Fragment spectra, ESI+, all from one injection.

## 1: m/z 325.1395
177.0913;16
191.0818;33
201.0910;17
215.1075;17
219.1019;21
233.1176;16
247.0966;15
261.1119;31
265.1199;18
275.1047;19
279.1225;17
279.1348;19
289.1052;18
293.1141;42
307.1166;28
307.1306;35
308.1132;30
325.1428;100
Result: Neutral losses: NH3 to 308.1132, CH4O to 293.1141, CH2O2 to 279.1348. No confident formula. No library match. RT 620 s.

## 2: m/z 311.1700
59.0494;17 = C3H7O+
87.0441;3
89.0598;25 = C4H9O2+
117.0547;100 = C5H9O3+
133.0861;16 = C6H13O3+
161.0810;7 = C7H13O4+
177.1124;4 = C8H17O4+
205.0863;2
247.0965;3
265.1066;3
293.1023;3
Result: Tentatively COC(=O)COCCOCCOCCOCCOCCO (C13H26O8, [M+H]+). Class: Carboxylic acids and derivatives. RT 619 s.
Candidates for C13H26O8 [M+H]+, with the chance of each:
  COC(=O)COCCOCCOCCOCCOCCO, p=0.61
  none of these, p=0.39

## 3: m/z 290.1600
84.0445;10
86.0965;30
87.0999;16
101.0599;19 = C5H9O2+
109.0650;10 = C7H9O+
127.0755;19 = C7H11O2+
139.1119;11 = C9H15O+
146.1178;31
147.1210;33
167.1068;13 = C10H15O2+
169.0862;100 = C9H13O3+
185.1176;12 = C10H17O3+
227.1280;50 = C12H19O4+ (CH5NO2 lost)
230.1282;10
255.1228;9 = C13H19O5+ (H2O + NH3 lost)
273.1322;11
273.1514;11
290.1568;12 = precursor
Result: Best ion formula, uncertain: C13H24NO6+. RT 627 s.

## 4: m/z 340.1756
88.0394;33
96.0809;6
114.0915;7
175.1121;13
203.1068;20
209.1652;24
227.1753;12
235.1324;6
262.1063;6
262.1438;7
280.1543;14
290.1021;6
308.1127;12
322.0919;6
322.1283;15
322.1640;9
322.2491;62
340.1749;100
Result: The ion is C17H26NO6+. RT 621 s.

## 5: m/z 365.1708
217.0862;8 = C13H13O3+
231.1019;8 = C14H15O3+
241.0862;7 = C15H13O3+
259.0964;7 = C15H15O4+
273.1114;12
287.0885;10
301.1055;14
301.1424;8
305.1140;7 = C15H17N2O5+ (C3H8O lost)
319.1183;14 = C17H19O6+ (CH6N2 lost)
329.1011;9
329.1392;7
333.1109;19
333.1450;18 = C17H21N2O5+ (CH4O lost)
347.1138;13
347.1240;14
347.1605;12 = C18H23N2O5+ (H2O lost)
365.1712;100 = precursor
Result: Best ion formula, uncertain: C18H25N2O6+. Another ion of the same compound would help confirm this. RT 623 s.

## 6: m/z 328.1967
59.0494;10 = C3H7O+
89.0598;24 = C4H9O2+ from *CCOCCO
117.0547;100 = C5H9O3+
131.0701;2
133.0861;19 = C6H13O3+ from *CCOCCOCCO
161.0810;9 = C7H13O4+
177.1123;9 = C8H17O4+ from *CCOCCOCCOCCO
223.1179;2
296.1131;3
310.1282;3
311.1703;38 = C13H27O8+ (NH3 lost)
328.1920;6
Result: [M+NH4]+ of C13H26O8, probably COC(=O)COCCOCCOCCOCCOCCO. Class: Carboxylic acids and derivatives. RT 617 s.
Candidates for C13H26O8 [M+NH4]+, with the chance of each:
  COC(=O)COCCOCCOCCOCCOCCO, p=0.72
  none of these, p=0.28

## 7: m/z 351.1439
201.0917;24 = C13H13O2+
216.0426;28 = C12H8O4+•
227.1066;31 = C15H15O2+
245.1175;23 = C15H17O3+
259.0953;25
269.1176;21 = C17H17O3+ (CH6O4 lost)
287.0900;23
287.1271;39 = C17H19O4+ (CH2O2 + H2O lost)
291.1364;29
305.0996;30
306.1338;22
315.1213;30
319.0941;21
319.1299;100
333.0971;30
333.1327;29 = C18H21O6+ (H2O lost)
333.1453;34
334.1281;27
Result: C18H23O7+; most likely C18H22O7 as [M+H]+. No structure assigned. RT 619 s.

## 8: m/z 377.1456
69.0337;4 = C4H5O+
99.0442;4 = C5H7O2+
172.0874;3 = C10H10N3+
197.0965;3 = C14H13O+
213.0917;3
216.0772;3
216.8329;4
231.1017;2
243.0881;75 = C12H11N4O2+ from *n1c2nc(=O)[nH]c(=O)c-2nc2cc(C)c(C)cc21
271.0963;3
285.1123;3
313.1081;3
313.1440;3
331.1149;6
345.1078;3
359.1140;5
359.1591;4
377.1451;100 = precursor
Result: [M+H]+ of C17H20N4O6, probably Riboflavin, Cc1cc2nc3c(=O)[nH]c(=O)nc-3n(CC(O)C(O)C(O)CO)c2cc1C. Class: Pteridines and derivatives. RT 617 s.
Candidates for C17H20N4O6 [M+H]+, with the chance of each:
  Riboflavin, Cc1cc2nc3c(=O)[nH]c(=O)nc-3n(CC(O)C(O)C(O)CO)c2cc1C, p=0.75
  Cc1cc2nc3[nH]c(=O)n(CC(O)C(O)C(O)CO)c(=O)c3nc2cc1C, p=0.07
  Cc1cccc2c1nc1c(=O)n(C)c(=O)nc-1n2CC(O)C(O)C(O)CO, p=0.06
  Cc1cc2nc(-c3nnco3)c(=O)n(CC(O)C(O)C(O)CO)c2cc1C, p=0.05
  none of these, p=0.07

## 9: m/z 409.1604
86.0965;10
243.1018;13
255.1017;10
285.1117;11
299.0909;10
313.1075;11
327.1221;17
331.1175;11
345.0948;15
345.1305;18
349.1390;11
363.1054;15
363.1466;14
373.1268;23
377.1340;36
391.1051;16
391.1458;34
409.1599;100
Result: Neutral losses: CH4O to 377.1340, C2H4O2 to 349.1390. Low-mass fragments fit 86.0965 C5H12N+. Commonly read as 86.0965 (leucine or isoleucine immonium), though other structures fit. No confident formula. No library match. RT 624 s.

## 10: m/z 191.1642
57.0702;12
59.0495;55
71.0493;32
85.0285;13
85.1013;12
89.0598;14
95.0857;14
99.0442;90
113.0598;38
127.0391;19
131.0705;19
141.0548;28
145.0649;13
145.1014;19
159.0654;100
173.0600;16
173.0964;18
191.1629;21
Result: Best ion formula, uncertain: C10H23O3+. RT 622 s.

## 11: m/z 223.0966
59.0494;5 = C3H7O+
103.0754;5 = C5H11O2+
107.0856;4
135.0805;5 = C9H11O+ (C3H4O3 lost)
149.0235;100 = C8H5O3+ (C4H10O lost)
149.0961;7 = C10H13O+ (C2H2O3 lost)
163.0391;7 = C9H7O3+ (C3H8O lost)
163.0754;8 = C10H11O2+ (C2H4O2 lost)
163.1119;8
177.0548;42 = C10H9O3+ (C2H6O lost)
177.0912;6 = C11H13O2+ (CH2O2 lost)
177.1275;6
191.1262;7
205.0860;6 = C12H13O3+ (H2O lost)
205.0973;6
205.1227;11
209.0450;5
223.0961;12 = precursor
Result: Tentatively Diethyl phthalate, CCOC(=O)c1ccccc1C(=O)OCC or a related isomer (C12H14O4, [M+H]+). RT 628 s.
Candidates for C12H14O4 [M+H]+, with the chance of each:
  Diethyl phthalate, CCOC(=O)c1ccccc1C(=O)OCC, p=0.23
  none of these, p=0.77

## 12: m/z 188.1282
82.0733;3
93.0700;9 = C7H9+ (C2H9NO3 lost)
95.0492;16 = C6H7O+ (C3H11NO2 lost)
96.0526;25
107.0856;7 = C8H11+ (CH7NO3 lost)
109.0649;3
110.0682;11
111.0806;6 = C7H11O+ (C2H7NO2 lost)
125.0962;3
127.0755;29 = C7H11O2+ (C2H7NO lost)
128.0788;100
135.0806;30 = C9H11O+ (2 H2O + NH3 lost)
138.0632;4
153.0912;80 = C9H13O2+ (H2O + NH3 lost)
155.0704;4
156.0738;28
170.0894;12
171.1017;44 = C9H15O3+ (NH3 lost)
Result: C9H18NO3+; most likely C9H14O3 as [M+NH4]+. No structure assigned. RT 620 s.

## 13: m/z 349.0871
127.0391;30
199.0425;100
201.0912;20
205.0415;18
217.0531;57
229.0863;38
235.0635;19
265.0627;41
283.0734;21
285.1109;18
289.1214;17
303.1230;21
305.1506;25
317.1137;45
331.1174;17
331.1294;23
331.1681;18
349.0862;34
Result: Likely calcium adduct ion: CaC12H23NO6S+. RT 624 s.

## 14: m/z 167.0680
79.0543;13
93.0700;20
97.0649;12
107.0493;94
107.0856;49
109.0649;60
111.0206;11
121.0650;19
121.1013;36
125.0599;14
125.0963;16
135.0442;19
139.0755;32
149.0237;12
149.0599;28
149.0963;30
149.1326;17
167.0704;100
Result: Low-mass fragments fit 125.0599 C7H9O2+, 97.0649 C6H9O+. No confident formula. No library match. RT 623 s.

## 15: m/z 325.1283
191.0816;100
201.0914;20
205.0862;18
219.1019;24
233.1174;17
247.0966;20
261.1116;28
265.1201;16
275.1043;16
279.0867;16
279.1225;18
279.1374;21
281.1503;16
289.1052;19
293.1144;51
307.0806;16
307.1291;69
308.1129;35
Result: The ion is C16H21O7+. A better scan would help confirm this. RT 618 s.

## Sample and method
Source given for the study: environmental samples
Study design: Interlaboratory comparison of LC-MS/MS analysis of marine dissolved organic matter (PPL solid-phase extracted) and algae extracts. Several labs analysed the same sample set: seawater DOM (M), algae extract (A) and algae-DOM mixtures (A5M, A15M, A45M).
Material: algae extract 45% in marine DOM
Method: laboratory 24
Extract: PPL solid-phase extraction
Study: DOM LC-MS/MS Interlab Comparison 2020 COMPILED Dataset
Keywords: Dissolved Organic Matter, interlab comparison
